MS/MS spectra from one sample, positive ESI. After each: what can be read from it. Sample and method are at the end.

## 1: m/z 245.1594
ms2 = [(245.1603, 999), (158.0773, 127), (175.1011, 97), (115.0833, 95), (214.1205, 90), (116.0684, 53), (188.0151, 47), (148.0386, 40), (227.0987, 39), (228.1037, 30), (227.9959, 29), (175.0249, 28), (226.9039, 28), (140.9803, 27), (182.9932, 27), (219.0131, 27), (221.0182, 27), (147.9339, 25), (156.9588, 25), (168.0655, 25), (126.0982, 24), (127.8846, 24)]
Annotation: Tentative composition C10H21N4O3+. This spectrum alone may not be enough to confirm it. Observed at 24 s.

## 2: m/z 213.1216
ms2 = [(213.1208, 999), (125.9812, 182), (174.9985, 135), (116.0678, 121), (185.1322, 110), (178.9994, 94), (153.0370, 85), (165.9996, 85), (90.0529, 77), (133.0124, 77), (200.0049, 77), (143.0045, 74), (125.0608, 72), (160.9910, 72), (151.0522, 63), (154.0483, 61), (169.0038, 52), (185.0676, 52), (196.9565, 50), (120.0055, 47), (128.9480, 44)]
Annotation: Losses from the precursor: C3H9N to 154.0483. Fragments with one fitting formula: 90.0529 C3H8NO2+. Formula: undetermined. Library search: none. Observed at 22 s.

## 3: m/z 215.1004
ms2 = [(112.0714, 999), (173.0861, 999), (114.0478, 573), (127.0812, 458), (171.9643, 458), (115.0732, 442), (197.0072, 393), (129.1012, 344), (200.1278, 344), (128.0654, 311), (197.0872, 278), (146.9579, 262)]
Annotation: Tentative composition C9H15N2O4+. This ion alone may not settle the call. Observed at 29 s.

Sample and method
Sample origin: Homo sapiens
Acquired on: maXis
Study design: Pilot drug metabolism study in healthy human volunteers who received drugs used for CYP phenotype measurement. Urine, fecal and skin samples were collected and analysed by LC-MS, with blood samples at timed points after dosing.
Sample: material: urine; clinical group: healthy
Study: DrugMetabolism
Repository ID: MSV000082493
